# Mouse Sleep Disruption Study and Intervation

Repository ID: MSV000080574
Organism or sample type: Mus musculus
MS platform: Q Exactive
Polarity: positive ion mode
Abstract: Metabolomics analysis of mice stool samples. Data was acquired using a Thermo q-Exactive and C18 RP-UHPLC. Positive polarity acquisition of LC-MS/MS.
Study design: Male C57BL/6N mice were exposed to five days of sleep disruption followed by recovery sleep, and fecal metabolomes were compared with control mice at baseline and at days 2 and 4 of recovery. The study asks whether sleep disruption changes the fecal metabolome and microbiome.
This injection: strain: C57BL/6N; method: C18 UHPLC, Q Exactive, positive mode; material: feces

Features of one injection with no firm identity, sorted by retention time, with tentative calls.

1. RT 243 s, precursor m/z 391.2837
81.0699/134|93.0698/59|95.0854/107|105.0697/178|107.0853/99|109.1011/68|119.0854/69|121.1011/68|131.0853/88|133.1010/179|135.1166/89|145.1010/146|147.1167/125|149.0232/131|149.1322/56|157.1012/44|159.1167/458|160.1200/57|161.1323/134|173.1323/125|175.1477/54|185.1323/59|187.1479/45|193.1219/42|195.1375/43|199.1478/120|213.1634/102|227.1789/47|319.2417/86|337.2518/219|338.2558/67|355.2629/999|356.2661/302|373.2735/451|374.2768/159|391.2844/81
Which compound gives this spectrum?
[M+H-H2O]+ of C24H40O5; probably cholic acid, CC(CCC(=O)O)C1CCC2C3C(O)CC4CC(O)CCC4(C)C3CC(O)C12C or a near isomer. Likely class: Steroids and steroid derivatives.
Annotated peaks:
- 81.0699 C6H9+
- 93.0698 C7H9+
- 95.0854 C7H11+
- 105.0697 C8H9+
- 107.0853 C8H11+
- 109.1011 C8H13+
- 119.0854 C9H11+
- 131.0853 C10H11+
- 133.1010 C10H13+
- 135.1166 C10H15+
- 145.1010 C11H13+
- 147.1167 C11H15+
- 149.0232 C8H5O3+
- 149.1322 C11H17+
- 157.1012 C12H13+
- 159.1167 C12H15+
- 161.1323 C12H17+
- 173.1323 C13H17+
- 175.1477 C13H19+
- 185.1323 C14H17+
- 187.1479 C14H19+
- 193.1219 C12H17O2+ (loss of C12H22O2)
- 195.1375 C12H19O2+ (loss of C12H20O2)
- 199.1478 C15H19+ (loss of C9H20O4)
- 213.1634 C16H21+ (loss of C8H18O4)
- 227.1789 C17H23+ (loss of C7H16O4)
- 319.2417 C24H31+ (loss of H8O4)
- 337.2518 C24H33O+ (loss of 3 H2O)
- 355.2629 C24H35O2+ (loss of 2 H2O)
- 373.2735 C24H37O3+ (loss of H2O)
- 391.2844 C24H39O4+ precursor
Possible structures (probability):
- cholic acid, CC(CCC(=O)O)C1CCC2C3C(O)CC4CC(O)CCC4(C)C3CC(O)C12C as [M+H-H2O]+ (35%)
- CC(CCC(=O)O)C1CCC2C3CCC4CC(O)CCC4(C)C34OC4CC12C as [M+H]+ (4%)
- 3beta-Hydroxy-11-oxo-5beta-cholan-24-oic Acid, CC(CCC(=O)O)C1CCC2C3CCC4CC(O)CCC4(C)C3C(=O)CC12C as [M+H]+ (4%)
- CC(CCC(=O)O)C1CCC2C3C(O)CC4CC(O)CCC4(C)C3C(O)CC12C as [M+H-H2O]+ (4%)
- 3alpha,12alpha,15alpha-Trihydroxy-5beta-cholan-24-oic Acid, CC(CCC(=O)O)C1CC(O)C2C3CCC4CC(O)CCC4(C)C3CC(O)C12C as [M+H-H2O]+ (4%)
- other (49%)

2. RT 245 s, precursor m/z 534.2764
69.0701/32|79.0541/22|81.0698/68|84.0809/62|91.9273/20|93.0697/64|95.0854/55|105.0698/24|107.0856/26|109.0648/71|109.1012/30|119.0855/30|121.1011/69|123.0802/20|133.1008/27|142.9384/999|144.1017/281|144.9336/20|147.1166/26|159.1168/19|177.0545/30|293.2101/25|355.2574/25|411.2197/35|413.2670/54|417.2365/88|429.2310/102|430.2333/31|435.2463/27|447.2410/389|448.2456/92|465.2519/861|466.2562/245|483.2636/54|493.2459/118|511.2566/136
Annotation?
Fragments with one fitting formula: 95.0854 C7H11+, 93.0697 C7H9+, 84.0809 C5H10N+, 81.0698 C6H9+.

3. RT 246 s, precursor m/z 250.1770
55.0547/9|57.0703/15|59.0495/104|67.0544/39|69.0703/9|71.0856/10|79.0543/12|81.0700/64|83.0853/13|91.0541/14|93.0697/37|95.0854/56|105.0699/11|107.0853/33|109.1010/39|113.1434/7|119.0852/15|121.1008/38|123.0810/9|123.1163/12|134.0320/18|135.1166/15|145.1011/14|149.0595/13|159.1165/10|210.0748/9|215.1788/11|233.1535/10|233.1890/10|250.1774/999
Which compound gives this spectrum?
[M+Na]+ of C13H25NO2; a weak lead is 13-aminotridec-8-enoic acid, NCCCCC=CCCCCCCC(=O)O or something close to it. Likely class: Fatty Acyls. This ion alone may not settle the call.
Annotated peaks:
- 55.0547 C4H7+ (loss of C9H18NNaO2)
- 57.0703 C4H9+ (loss of C9H16NNaO2)
- 59.0495 C3H7O+ (loss of C10H18NNaO)
- 67.0544 C5H7+ (loss of C8H18NNaO2)
- 69.0703 C5H9+ (loss of C8H16NNaO2)
- 71.0856 C5H11+ (loss of C8H14NNaO2)
- 79.0543 C6H7+ (loss of C7H18NNaO2)
- 81.0700 C6H9+ (loss of C7H16NNaO2)
- 83.0853 C6H11+ (loss of C7H14NNaO2)
- 91.0541 C7H7+ (loss of C6H18NNaO2)
- 93.0697 C7H9+ (loss of C6H16NNaO2)
- 95.0854 C7H11+ (loss of C6H14NNaO2)
- 105.0699 C8H9+ (loss of C5H16NNaO2)
- 107.0853 C8H11+ (loss of C5H14NNaO2)
- 109.1010 C8H13+ (loss of C5H12NNaO2)
- 119.0852 C9H11+ (loss of C4H14NNaO2)
- 123.0810 C8H11O+ (loss of C5H14NNaO)
- 123.1163 C9H15+ (loss of C4H10NNaO2)
- 135.1166 C10H15+ (loss of C3H10NNaO2)
- 145.1011 C11H13+ (loss of C2H12NNaO2)
- 159.1165 C12H15+ (loss of CH10NNaO2)
- 250.1774 C13H25NNaO2+ precursor

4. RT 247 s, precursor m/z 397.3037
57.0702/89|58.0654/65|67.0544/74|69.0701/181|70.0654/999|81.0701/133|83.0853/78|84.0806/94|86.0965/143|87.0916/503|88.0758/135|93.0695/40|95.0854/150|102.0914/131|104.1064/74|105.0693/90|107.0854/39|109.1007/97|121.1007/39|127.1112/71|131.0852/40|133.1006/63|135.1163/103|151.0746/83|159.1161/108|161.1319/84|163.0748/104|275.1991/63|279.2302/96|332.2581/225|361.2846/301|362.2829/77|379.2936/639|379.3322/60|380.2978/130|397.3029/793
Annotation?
Mass differences fit H2O to 379.2936. Candidate ion formulas, none certain: C22H41N2O4+, score 0.88. Top candidate: [M+H]+ of C22H40N2O4. Assuming C22H41N2O4+: fragments: 379.2936 C22H39N2O3+, 361.2846 C22H37N2O2+, 332.2581 C21H34NO2+, 279.2302 C18H31O2+, 163.0748 C10H11O2+, 161.1319 C12H17+, 159.1161 C12H15+, 151.0746 C9H11O2+, 135.1163 C10H15+, 133.1006 C10H13+, 127.1112 C8H15O+, 109.1007 C8H13+, 105.0693 C8H9+, 104.1064 C5H14NO+, 102.0914 C5H12NO+, 95.0854 C7H11+, 93.0695 C7H9+, 88.0758 C4H10NO+, 87.0916 C4H11N2+, 86.0965 C5H12N+, 84.0806 C5H10N+, 83.0853 C6H11+, 81.0701 C6H9+, 70.0654 C4H8N+, 69.0701 C5H9+, 67.0544 C5H7+, 58.0654 C3H8N+, 57.0702 C4H9+.

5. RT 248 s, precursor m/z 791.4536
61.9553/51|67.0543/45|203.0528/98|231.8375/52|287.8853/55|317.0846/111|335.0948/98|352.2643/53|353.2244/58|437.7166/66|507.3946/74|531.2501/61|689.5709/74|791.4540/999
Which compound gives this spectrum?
Best ion formula, uncertain: C41H68NaO13+.

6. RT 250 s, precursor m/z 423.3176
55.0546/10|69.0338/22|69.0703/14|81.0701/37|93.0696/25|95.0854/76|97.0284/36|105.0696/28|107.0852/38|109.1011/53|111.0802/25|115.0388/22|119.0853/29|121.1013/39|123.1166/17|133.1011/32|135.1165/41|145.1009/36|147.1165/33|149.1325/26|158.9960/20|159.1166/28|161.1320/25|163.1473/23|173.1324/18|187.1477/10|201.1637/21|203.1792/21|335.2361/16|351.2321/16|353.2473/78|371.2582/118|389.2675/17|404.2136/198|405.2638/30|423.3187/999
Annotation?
Fragments with one fitting formula: 173.1324 C13H17+, 163.1473 C12H19+, 161.1320 C12H17+, 159.1166 C12H15+, 149.1325 C11H17+, 147.1165 C11H15+, 145.1009 C11H13+, 135.1165 C10H15+, 133.1011 C10H13+, 123.1166 C9H15+, 119.0853 C9H11+, 115.0388 C5H7O3+, 109.1011 C8H13+, 107.0852 C8H11+, 105.0696 C8H9+, 95.0854 C7H11+, 93.0696 C7H9+, 81.0701 C6H9+, 69.0703 C5H9+, 69.0338 C4H5O+, 55.0546 C4H7+.

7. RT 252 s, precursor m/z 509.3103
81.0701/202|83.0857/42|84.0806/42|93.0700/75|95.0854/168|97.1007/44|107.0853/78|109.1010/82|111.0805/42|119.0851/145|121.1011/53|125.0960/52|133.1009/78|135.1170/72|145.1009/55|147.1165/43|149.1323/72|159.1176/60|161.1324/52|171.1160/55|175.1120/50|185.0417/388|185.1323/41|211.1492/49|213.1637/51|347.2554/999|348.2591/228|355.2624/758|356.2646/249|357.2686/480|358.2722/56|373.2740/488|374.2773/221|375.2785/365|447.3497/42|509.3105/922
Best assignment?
Fragments with one fitting formula: 171.1160 C13H15+, 161.1324 C12H17+, 159.1176 C12H15+, 149.1323 C11H17+, 145.1009 C11H13+, 135.1170 C10H15+, 133.1009 C10H13+, 119.0851 C9H11+, 109.1010 C8H13+, 107.0853 C8H11+, 95.0854 C7H11+, 93.0700 C7H9+, 81.0701 C6H9+.

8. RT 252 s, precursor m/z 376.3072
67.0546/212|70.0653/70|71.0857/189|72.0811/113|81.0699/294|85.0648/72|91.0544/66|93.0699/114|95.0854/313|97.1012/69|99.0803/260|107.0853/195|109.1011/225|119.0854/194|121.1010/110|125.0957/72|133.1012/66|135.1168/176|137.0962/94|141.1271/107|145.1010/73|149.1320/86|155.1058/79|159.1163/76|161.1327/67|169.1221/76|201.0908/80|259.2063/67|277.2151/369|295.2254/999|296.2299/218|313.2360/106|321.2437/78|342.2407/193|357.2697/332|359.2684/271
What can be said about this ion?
Ion C20H42NO5+, likely [M+NH4]+ of C20H38O5; structure open. Likely class: Fatty Acyls. A better scan would help confirm this.
Annotated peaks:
- 67.0546 C5H7+
- 71.0857 C5H11+
- 81.0699 C6H9+
- 85.0648 C5H9O+
- 91.0544 C7H7+
- 93.0699 C7H9+
- 95.0854 C7H11+
- 97.1012 C7H13+
- 99.0803 C6H11O+
- 107.0853 C8H11+
- 109.1011 C8H13+
- 119.0854 C9H11+
- 125.0957 C8H13O+
- 133.1012 C10H13+
- 135.1168 C10H15+
- 137.0962 C9H13O+
- 141.1271 C9H17O+
- 145.1010 C11H13+
- 149.1320 C11H17+
- 155.1058 C9H15O2+
- 159.1163 C12H15+
- 161.1327 C12H17+
- 169.1221 C10H17O2+
- 259.2063 C18H27O+ (loss of C2H15NO4)
- 277.2151 C18H29O2+ (loss of C2H13NO3)
- 295.2254 C18H31O3+ (loss of C2H11NO2)
- 313.2360 C18H33O4+ (loss of C2H9NO)

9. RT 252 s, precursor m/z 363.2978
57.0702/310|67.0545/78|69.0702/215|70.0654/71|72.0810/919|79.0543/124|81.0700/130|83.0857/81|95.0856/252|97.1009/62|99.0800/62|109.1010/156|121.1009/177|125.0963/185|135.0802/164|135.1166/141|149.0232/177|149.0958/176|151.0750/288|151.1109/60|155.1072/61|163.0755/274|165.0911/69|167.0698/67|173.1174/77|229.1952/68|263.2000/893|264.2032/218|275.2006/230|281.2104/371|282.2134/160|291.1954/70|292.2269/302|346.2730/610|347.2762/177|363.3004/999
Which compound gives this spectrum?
Best ion formula, uncertain: C22H39N2O2+.
Annotated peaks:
- 57.0702 C4H9+
- 67.0545 C5H7+
- 69.0702 C5H9+
- 70.0654 C4H8N+
- 72.0810 C4H10N+
- 79.0543 C6H7+
- 81.0700 C6H9+
- 83.0857 C6H11+
- 95.0856 C7H11+
- 97.1009 C7H13+
- 99.0800 C6H11O+
- 109.1010 C8H13+
- 125.0963 C8H13O+
- 135.0802 C9H11O+
- 135.1166 C10H15+
- 149.0958 C10H13O+
- 151.0750 C9H11O2+
- 151.1109 C10H15O+
- 155.1072 C9H15O2+
- 163.0755 C10H11O2+
- 165.0911 C10H13O2+ (loss of C12H26N2)
- 229.1952 C17H25+ (loss of C5H14N2O2)
- 263.2000 C17H27O2+ (loss of C5H12N2)
- 275.2006 C18H27O2+ (loss of C4H12N2)
- 292.2269 C18H30NO2+ (loss of C4H9N)
- 346.2730 C22H36NO2+ (loss of NH3)
- 363.3004 C22H39N2O2+ precursor

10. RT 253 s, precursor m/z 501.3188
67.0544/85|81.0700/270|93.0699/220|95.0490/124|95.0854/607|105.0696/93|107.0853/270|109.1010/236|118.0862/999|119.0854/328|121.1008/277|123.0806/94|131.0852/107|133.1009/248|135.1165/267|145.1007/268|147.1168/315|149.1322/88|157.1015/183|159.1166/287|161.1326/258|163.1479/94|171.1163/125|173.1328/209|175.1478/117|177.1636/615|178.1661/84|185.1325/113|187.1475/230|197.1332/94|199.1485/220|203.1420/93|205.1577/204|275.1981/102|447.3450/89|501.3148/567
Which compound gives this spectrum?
Fragments with one fitting formula: 173.1328 C13H17+, 171.1163 C13H15+, 163.1479 C12H19+, 161.1326 C12H17+, 159.1166 C12H15+, 157.1015 C12H13+, 149.1322 C11H17+, 147.1168 C11H15+, 145.1007 C11H13+, 135.1165 C10H15+, 133.1009 C10H13+, 131.0852 C10H11+, 123.0806 C8H11O+, 119.0854 C9H11+, 118.0862 C5H12NO2+, 109.1010 C8H13+, 107.0853 C8H11+, 105.0696 C8H9+, 95.0854 C7H11+, 93.0699 C7H9+, 81.0700 C6H9+, 67.0544 C5H7+. Candidate ion formulas, none certain: C25H45N2O8+, score 0.15.

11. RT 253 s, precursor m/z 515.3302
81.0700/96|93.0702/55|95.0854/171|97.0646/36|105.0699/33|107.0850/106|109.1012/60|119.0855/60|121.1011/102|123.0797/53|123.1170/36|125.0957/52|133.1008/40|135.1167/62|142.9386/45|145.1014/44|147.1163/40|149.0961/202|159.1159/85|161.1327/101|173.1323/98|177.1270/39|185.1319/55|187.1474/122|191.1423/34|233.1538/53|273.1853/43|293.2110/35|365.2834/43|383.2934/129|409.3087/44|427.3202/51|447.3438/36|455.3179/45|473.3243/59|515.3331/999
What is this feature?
Best ion formula, uncertain: C29H48NaO6+. A better scan would help confirm this.
Annotated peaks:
- 81.0700 C6H9+
- 93.0702 C7H9+
- 95.0854 C7H11+
- 97.0646 C6H9O+
- 105.0699 C8H9+
- 107.0850 C8H11+
- 109.1012 C8H13+
- 119.0855 C9H11+
- 123.0797 C8H11O+
- 123.1170 C9H15+
- 125.0957 C8H13O+
- 133.1008 C10H13+
- 135.1167 C10H15+
- 145.1014 C11H13+
- 147.1163 C11H15+
- 149.0961 C10H13O+
- 159.1159 C12H15+
- 161.1327 C12H17+
- 173.1323 C13H17+
- 177.1270 C12H17O+
- 185.1319 C14H17+
- 187.1474 C14H19+
- 191.1423 C13H19O+
- 233.1538 C15H21O2+
- 273.1853 C18H25O2+
- 293.2110 C18H29O3+
- 455.3179 C29H43O4+ (loss of H5NaO2)
- 473.3243 C27H46NaO5+ (loss of C2H2O)
- 515.3331 C29H48NaO6+ precursor

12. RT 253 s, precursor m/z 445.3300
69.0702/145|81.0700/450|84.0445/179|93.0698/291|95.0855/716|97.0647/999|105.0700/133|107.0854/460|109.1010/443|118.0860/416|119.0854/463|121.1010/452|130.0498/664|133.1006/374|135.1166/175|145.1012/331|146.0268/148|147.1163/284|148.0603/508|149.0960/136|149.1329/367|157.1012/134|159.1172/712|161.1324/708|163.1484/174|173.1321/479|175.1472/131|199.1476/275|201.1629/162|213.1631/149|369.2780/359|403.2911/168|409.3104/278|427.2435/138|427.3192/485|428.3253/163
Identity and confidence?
Ion C28H45O4+, likely [M+H]+ of C28H44O4; structure open.
Annotated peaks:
- 69.0702 C5H9+
- 81.0700 C6H9+
- 93.0698 C7H9+
- 95.0855 C7H11+
- 97.0647 C6H9O+
- 105.0700 C8H9+
- 107.0854 C8H11+
- 109.1010 C8H13+
- 119.0854 C9H11+
- 133.1006 C10H13+
- 135.1166 C10H15+
- 145.1012 C11H13+
- 147.1163 C11H15+
- 149.0960 C10H13O+
- 149.1329 C11H17+
- 157.1012 C12H13+
- 159.1172 C12H15+
- 161.1324 C12H17+
- 163.1484 C12H19+
- 173.1321 C13H17+
- 175.1472 C13H19+
- 199.1476 C15H19+
- 201.1629 C15H21+
- 213.1631 C16H21+
- 369.2780 C25H37O2+ (loss of C3H8O2)
- 409.3104 C28H41O2+ (loss of 2 H2O)
- 427.3192 C28H43O3+ (loss of H2O)

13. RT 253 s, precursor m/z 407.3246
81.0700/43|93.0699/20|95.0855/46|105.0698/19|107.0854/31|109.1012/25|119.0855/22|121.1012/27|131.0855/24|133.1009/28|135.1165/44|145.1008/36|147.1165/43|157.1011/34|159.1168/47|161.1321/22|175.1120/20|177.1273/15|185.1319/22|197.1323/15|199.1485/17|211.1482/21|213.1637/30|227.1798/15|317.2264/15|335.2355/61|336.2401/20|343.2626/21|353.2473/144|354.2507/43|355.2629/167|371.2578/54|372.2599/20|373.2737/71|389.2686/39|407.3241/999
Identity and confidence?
Fragments with one fitting formula: 161.1321 C12H17+, 159.1168 C12H15+, 157.1011 C12H13+, 147.1165 C11H15+, 145.1008 C11H13+, 135.1165 C10H15+, 133.1009 C10H13+, 131.0855 C10H11+, 119.0855 C9H11+, 109.1012 C8H13+, 107.0854 C8H11+, 105.0698 C8H9+, 95.0855 C7H11+, 93.0699 C7H9+, 81.0700 C6H9+.

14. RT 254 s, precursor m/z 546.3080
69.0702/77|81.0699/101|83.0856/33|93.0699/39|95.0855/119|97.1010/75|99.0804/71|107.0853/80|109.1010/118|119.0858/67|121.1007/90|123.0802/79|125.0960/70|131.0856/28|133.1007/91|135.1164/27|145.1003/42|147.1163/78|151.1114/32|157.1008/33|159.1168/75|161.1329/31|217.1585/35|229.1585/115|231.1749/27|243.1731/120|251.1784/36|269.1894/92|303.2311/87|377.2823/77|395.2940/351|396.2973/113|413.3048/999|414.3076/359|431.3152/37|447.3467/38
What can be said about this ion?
Best ion formula, uncertain: C27H48NO8S+.

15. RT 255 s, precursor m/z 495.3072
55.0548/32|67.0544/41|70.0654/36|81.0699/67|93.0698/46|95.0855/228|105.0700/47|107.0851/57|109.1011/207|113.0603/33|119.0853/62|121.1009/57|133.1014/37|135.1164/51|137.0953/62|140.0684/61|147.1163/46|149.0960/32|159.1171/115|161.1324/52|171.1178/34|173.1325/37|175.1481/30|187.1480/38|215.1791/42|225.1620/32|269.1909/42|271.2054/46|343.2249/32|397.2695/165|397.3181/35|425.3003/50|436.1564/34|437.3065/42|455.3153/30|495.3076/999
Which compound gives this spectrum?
Fragments with one fitting formula: 173.1325 C13H17+, 161.1324 C12H17+, 159.1171 C12H15+, 147.1163 C11H15+, 135.1164 C10H15+, 133.1014 C10H13+, 119.0853 C9H11+, 113.0603 C6H9O2+, 109.1011 C8H13+, 107.0851 C8H11+, 105.0700 C8H9+, 95.0855 C7H11+, 93.0698 C7H9+, 81.0699 C6H9+, 70.0654 C4H8N+, 67.0544 C5H7+, 55.0548 C4H7+. Often a marker: 70.0654 (proline immonium); isomers are possible. Candidate ion formulas, none certain: C26H43N2O7+, score 0.13.

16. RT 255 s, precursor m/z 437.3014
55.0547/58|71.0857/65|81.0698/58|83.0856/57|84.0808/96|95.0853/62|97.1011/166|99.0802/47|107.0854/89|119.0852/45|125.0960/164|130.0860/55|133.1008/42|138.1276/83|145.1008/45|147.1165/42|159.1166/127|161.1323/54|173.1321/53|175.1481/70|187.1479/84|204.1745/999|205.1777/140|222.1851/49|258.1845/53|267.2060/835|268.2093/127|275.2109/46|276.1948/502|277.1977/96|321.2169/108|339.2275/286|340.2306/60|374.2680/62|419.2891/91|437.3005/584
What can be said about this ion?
Best ion formula, uncertain: C24H41N2O5+.
Annotated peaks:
- 55.0547 C4H7+
- 71.0857 C5H11+
- 81.0698 C6H9+
- 83.0856 C6H11+
- 84.0808 C5H10N+
- 95.0853 C7H11+
- 97.1011 C7H13+
- 99.0802 C6H11O+
- 107.0854 C8H11+
- 119.0852 C9H11+
- 125.0960 C8H13O+
- 130.0860 C6H12NO2+
- 133.1008 C10H13+
- 138.1276 C9H16N+
- 145.1008 C11H13+
- 147.1165 C11H15+
- 159.1166 C12H15+
- 161.1323 C12H17+
- 173.1321 C13H17+
- 175.1481 C13H19+
- 187.1479 C14H19+
- 204.1745 C14H22N+
- 222.1851 C14H24NO+
- 258.1845 C17H24NO+ (loss of C7H17NO4)
- 267.2060 C15H27N2O2+ (loss of C9H14O3)
- 275.2109 C17H27N2O+ (loss of C7H14O4)
- 276.1948 C17H26NO2+ (loss of C7H15NO3)
- 321.2169 C18H29N2O3+ (loss of C6H12O2)
- 339.2275 C18H31N2O4+ (loss of C6H10O)
- 374.2680 C23H36NO3+ (loss of CH5NO2)
- 419.2891 C24H39N2O4+ (loss of H2O)
- 437.3005 C24H41N2O5+ precursor
